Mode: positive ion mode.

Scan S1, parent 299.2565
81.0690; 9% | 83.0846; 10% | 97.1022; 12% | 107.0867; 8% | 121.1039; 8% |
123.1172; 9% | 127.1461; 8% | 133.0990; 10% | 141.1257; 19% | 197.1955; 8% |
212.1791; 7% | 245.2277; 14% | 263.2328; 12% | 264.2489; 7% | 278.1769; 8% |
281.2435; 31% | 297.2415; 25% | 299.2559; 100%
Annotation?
Ion formula probably C18H35O3+. Eluted at 525 s.

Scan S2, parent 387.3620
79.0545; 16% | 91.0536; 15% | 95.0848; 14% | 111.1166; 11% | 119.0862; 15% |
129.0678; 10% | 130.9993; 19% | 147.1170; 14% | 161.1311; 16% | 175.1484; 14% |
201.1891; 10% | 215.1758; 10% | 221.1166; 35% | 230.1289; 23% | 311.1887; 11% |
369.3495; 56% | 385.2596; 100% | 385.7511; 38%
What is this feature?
Ion formula probably C27H47O+. Eluted at 534 s.

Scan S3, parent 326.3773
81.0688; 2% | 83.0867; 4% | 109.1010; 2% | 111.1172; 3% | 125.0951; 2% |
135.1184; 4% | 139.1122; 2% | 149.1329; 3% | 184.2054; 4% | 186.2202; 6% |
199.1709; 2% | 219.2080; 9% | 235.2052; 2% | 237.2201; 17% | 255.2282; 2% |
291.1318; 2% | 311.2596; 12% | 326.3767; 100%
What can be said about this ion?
Composition C22H48N+; not identified further. This scan alone may not settle the call. Eluted at 524 s.

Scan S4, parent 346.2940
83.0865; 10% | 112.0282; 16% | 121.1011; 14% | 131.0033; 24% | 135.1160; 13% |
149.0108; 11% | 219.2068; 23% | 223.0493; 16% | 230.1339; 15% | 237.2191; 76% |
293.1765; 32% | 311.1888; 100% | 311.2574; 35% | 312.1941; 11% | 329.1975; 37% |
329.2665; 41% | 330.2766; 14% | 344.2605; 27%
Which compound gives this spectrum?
Ion formula probably C19H40NO4+. Another ion of the same compound would help confirm this. Some main peaks are unassigned, so the spectrum may be mixed. Eluted at 530 s.

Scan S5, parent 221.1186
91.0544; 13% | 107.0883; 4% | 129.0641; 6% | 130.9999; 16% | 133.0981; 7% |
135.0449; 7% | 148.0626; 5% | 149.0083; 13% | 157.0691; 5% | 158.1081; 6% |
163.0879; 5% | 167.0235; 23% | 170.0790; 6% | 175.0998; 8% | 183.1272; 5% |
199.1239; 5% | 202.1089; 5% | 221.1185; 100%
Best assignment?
Small ions: 91.0544 C7H7+. Often a marker: 91.0544 (benzyl or tropylium); isomers are possible. Eluted at 537 s.

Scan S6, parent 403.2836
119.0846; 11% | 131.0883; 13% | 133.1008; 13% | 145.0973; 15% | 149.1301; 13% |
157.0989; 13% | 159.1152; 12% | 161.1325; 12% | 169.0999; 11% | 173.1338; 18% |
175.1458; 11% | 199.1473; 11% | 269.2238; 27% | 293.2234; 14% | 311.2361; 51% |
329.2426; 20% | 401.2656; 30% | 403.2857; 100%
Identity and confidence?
Composition C25H39O4+; not identified further. Eluted at 537 s.

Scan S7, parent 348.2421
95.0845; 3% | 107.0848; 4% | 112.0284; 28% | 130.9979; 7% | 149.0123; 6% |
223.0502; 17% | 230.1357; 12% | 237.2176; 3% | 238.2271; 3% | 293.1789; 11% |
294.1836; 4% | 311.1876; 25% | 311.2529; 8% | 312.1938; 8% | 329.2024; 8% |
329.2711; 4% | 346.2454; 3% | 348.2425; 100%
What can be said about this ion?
Small ions: 107.0848 C8H11+, 95.0845 C7H11+. Eluted at 523 s.

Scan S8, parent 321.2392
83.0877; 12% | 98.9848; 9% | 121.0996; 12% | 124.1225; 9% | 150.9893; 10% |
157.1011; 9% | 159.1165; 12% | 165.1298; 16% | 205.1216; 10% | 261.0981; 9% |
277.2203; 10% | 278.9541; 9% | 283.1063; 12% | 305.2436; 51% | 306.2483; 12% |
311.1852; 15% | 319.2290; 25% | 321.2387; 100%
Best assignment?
Composition C18H34NaO3+; not identified further. Another ion of the same compound would help confirm this. Eluted at 533 s.

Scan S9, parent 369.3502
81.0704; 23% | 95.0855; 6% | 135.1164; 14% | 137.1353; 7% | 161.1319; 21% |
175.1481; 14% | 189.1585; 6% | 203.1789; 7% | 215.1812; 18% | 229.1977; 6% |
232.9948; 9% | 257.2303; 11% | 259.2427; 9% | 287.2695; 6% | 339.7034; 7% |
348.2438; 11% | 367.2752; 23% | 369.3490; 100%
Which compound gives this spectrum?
Composition C27H45+; not identified further. Eluted at 534 s.

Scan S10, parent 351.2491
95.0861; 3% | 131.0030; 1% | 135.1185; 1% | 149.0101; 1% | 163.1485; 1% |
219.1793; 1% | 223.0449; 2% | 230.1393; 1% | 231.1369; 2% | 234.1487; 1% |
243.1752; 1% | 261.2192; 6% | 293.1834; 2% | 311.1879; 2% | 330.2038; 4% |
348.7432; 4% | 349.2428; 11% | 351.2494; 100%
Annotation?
Composition C19H36NaO4+; not identified further. Another ion of the same compound would help confirm this. Eluted at 519 s.

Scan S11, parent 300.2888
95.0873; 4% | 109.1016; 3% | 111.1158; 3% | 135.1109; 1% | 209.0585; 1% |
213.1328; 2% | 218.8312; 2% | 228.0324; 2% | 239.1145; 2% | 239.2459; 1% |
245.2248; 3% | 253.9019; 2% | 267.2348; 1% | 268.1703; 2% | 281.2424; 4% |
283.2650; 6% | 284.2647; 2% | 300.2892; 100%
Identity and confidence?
Composition C18H38NO2+; not identified further. Eluted at 534 s.

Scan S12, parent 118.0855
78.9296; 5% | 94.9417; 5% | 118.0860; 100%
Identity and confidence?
Ion formula probably C5H12NO2+. This scan alone may not settle the call. Eluted at 533 s.

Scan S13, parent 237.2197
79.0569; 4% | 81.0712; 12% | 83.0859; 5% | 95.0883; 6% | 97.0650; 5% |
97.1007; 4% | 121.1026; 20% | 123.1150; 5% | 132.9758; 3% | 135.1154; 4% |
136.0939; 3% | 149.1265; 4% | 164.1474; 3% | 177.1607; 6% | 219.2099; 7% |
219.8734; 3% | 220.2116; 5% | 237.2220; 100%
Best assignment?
Ion formula probably C16H29O+. Eluted at 529 s.

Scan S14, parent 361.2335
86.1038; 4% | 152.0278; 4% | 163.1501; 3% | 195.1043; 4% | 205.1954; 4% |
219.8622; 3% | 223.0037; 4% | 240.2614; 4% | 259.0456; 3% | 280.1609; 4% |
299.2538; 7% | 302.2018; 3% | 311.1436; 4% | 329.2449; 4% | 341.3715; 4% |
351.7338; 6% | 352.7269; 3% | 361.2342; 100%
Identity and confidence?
Composition C20H34NaO4+; not identified further. Another ion of the same compound would help confirm this. Eluted at 527 s.

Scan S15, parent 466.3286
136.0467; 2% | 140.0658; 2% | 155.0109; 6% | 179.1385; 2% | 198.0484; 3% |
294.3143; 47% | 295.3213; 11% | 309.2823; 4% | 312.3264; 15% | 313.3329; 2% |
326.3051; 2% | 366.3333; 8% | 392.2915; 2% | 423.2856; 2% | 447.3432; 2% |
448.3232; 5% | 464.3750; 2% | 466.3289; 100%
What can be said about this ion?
Tentatively the lipid LPE O-18:1 (C23H48NO6P, [M+H]+). This scan alone may not settle the call. Estimated probability 0.54. Eluted at 522 s.
Peaks:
- 466.3289 C23H49NO6P+ (precursor)
- 423.2856 C21H44O6P+ loss of C2H5N
- 392.2915 C20H43NO4P+ loss of C3H6O2
- 326.3051 C20H40NO2+
- 312.3264 C20H42NO+
- 294.3143 C20H40N+
- 155.0109 C3H8O5P+

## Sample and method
Organism or sample type: Mus musculus
Acquired on: maXis
Run details: genotype: wild type; method: reverse phase C18, ESI positive, maXis Impact HD; treatment: high-fat diet; health: obese only; extract: ethanol-water (9:1); antibiotics: none; time: 6 months; strain: C57Bl/6; material: feces
Title: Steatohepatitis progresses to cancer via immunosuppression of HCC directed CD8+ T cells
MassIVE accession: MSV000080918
